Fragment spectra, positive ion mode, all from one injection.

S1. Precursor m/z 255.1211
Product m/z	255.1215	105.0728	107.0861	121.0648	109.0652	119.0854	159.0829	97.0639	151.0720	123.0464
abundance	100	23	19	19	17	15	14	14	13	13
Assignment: Fragments with one fitting formula: 121.0648 C8H9O+, 119.0854 C9H11+, 109.0652 C7H9O+. No formula scored well. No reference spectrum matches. Elutes at 1.8 min.

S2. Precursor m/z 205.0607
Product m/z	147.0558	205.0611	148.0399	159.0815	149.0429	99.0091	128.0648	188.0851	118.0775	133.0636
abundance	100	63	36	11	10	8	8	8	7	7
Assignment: [M+H]+ of C10H8N2O3; a weak lead is O=C(O)Cn1cnc2ccccc2c1=O or something close to it. Estimated probability 0.62. Elutes at 2.0 min.
Structure candidates for C10H8N2O3 [M+H]+, most likely first: O=C(O)Cn1cnc2ccccc2c1=O 43%; other 57%

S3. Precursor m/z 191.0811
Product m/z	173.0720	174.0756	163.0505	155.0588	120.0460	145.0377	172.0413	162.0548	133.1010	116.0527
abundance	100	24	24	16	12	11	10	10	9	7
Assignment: Neutral losses: C2H4 to 163.0505. Ion C10H11N2O2+, likely [M+H]+ of C10H10N2O2; structure open. Elutes at 2.5 min.

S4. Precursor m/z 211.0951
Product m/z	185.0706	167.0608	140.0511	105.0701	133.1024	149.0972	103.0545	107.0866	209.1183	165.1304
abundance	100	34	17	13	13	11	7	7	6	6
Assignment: Fragments with one fitting formula: 105.0701 C8H9+, 103.0545 C8H7+. No formula scored well. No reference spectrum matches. Elutes at 2.5 min.

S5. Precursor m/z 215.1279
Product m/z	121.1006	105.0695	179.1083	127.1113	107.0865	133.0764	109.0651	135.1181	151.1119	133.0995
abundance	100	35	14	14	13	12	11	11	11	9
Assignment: Neutral losses: CH2O2 + H2O to 151.1119. Tentative composition C11H19O4+. Estimated probability 0.81. Elutes at 2.6 min.

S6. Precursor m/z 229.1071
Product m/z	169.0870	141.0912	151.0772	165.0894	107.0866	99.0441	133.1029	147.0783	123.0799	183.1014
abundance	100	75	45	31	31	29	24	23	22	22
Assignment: Neutral losses: CH2O2 to 183.1014, C2H4O2 to 169.0870. Tentative composition C11H17O5+. The call may need more than this one scan. Elutes at 2.7 min.

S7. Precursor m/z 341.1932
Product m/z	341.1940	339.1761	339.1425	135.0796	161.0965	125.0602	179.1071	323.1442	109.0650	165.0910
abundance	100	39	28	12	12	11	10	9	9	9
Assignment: Fragments with one fitting formula: 125.0602 C7H9O2+, 109.0650 C7H9O+. No formula scored well. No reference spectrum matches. Elutes at 2.8 min.

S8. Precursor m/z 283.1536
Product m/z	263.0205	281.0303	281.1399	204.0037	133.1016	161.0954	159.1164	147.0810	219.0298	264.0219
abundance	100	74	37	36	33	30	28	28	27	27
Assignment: Tentative composition C15H23O5+. Elutes at 2.9 min.

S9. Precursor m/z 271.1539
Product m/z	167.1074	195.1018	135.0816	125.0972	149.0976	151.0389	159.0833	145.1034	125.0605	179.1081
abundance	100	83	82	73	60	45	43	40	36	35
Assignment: Neutral losses: C6H10O4 to 125.0972. Tentative composition C14H23O5+. The call may need more than this one scan. Elutes at 2.9 min.

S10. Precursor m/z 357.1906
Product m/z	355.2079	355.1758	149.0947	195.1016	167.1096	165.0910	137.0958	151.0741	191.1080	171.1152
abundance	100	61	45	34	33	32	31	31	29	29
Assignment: Tentative composition C18H29O7+. The call may need more than this one scan. Elutes at 3.3 min.

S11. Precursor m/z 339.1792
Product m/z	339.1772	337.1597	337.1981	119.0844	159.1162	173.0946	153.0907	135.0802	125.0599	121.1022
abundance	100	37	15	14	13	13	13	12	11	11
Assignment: Neutral losses: C6H12O6 to 159.1162. Fragments with one fitting formula: 159.1162 C12H15+, 125.0599 C7H9O2+. No formula scored well. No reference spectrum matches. Elutes at 3.6 min.

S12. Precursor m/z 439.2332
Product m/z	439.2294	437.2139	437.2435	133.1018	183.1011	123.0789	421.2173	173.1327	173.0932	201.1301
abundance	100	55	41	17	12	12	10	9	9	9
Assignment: Fragments with one fitting formula: 173.1327 C13H17+. No formula scored well. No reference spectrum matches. Elutes at 3.6 min.

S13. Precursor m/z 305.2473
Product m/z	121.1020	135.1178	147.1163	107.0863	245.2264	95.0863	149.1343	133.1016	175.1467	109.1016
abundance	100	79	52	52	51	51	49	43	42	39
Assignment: Neutral losses: C2H4O2 to 245.2264. Composition C20H33O2+; not identified further. Elutes at 3.6 min.

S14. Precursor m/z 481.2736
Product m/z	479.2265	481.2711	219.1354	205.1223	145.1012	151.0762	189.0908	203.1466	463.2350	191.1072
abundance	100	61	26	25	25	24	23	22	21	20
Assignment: No formula scored well. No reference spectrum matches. Elutes at 3.9 min.

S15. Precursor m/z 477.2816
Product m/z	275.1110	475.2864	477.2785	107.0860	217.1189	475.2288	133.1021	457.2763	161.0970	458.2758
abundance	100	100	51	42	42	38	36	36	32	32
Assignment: Tentative composition C25H42NaO7+. Estimated probability 0.75. Elutes at 3.9 min.

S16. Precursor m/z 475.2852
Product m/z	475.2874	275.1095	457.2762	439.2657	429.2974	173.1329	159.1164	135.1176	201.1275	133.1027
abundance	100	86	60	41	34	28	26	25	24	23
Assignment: Neutral losses: H2O to 457.2762, 2 H2O to 439.2657. Fragments with one fitting formula: 173.1329 C13H17+, 159.1164 C12H15+. No formula scored well. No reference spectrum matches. Elutes at 3.9 min.

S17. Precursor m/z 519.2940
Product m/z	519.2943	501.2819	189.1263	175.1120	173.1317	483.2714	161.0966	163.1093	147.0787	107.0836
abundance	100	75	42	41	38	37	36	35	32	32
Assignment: Neutral losses: H2O to 501.2819, 2 H2O to 483.2714. Tentative composition C29H43O8+. Estimated probability 0.88. Elutes at 4.0 min.

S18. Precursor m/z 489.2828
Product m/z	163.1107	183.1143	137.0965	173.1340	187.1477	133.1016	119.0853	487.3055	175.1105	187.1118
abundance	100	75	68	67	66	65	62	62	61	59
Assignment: Composition C28H41O7+; not identified further. A better scan would help confirm this. Estimated probability 0.92. Elutes at 4.0 min.

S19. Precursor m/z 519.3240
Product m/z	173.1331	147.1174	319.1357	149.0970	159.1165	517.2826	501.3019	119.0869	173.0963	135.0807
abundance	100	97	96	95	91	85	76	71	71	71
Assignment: Tentative composition C29H47N2O4S+. A better scan would help confirm this. Estimated probability 0.71. Elutes at 4.0 min.

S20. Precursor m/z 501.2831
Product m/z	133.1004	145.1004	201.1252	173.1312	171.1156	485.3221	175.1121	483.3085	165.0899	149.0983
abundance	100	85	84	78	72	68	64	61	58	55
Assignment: Tentative composition C29H41O7+. Elutes at 4.2 min.

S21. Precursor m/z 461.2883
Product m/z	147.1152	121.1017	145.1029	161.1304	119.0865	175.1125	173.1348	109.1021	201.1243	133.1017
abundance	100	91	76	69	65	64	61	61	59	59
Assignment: Tentative composition C27H41O6+. Elutes at 4.3 min.

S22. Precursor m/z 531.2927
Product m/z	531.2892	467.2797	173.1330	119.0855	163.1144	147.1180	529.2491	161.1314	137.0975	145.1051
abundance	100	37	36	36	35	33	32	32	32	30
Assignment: Tentative composition C28H44NaO8+. A better scan would help confirm this. Elutes at 4.3 min.

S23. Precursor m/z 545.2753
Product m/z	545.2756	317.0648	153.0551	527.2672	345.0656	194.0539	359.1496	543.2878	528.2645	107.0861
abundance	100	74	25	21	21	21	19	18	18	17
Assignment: Tentative composition C30H41O9+. Estimated probability 0.69. Elutes at 4.3 min.

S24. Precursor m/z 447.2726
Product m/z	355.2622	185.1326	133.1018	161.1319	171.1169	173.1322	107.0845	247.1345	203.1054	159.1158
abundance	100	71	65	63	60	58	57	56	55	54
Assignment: Tentative composition C26H39O6+. A better scan would help confirm this. Estimated probability 0.82. Elutes at 4.4 min.

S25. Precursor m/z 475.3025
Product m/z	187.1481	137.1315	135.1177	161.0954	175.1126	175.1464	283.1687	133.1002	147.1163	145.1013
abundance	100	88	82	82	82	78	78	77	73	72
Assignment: Tentative composition C28H43O6+. A better scan would help confirm this. Estimated probability 0.76. Elutes at 4.4 min.

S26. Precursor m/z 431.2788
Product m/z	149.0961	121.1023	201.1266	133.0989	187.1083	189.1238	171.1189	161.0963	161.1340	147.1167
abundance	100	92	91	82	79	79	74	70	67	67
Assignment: Tentative composition C26H39O5+. Elutes at 4.4 min.

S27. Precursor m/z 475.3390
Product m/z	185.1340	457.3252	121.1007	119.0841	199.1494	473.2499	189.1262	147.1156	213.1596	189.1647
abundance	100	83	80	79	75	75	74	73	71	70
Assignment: Composition C29H47O5+; not identified further. A better scan would help confirm this. Elutes at 4.5 min.

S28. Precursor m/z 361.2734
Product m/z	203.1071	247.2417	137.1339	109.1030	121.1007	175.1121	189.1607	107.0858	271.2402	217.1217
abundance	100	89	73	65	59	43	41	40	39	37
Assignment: Ion C23H37O3+, likely [M+H]+ of C23H36O3; structure open. Estimated probability 0.78. Elutes at 4.5 min.

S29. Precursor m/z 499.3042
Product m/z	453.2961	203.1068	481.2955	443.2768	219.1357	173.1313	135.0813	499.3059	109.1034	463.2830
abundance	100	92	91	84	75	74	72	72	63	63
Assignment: Neutral losses: H2O to 481.2955, 2 H2O to 463.2830. Tentative composition C30H43O6+. Elutes at 4.8 min.

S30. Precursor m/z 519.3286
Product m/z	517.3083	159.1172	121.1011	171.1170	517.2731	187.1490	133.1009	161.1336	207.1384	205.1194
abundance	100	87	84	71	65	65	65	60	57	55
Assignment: Tentative composition C28H48NaO7+. A better scan would help confirm this. Elutes at 5.0 min.

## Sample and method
Source: Atta texana
Mass spectrometer: maXis
Material: fungus garden
Method: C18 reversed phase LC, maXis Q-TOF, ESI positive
Extract: dichloromethane-methanol (2:1)
Setting: fungus garden layer D
Study: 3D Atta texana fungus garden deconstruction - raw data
Keywords: Atta texana, Fungus-growing Atta texana
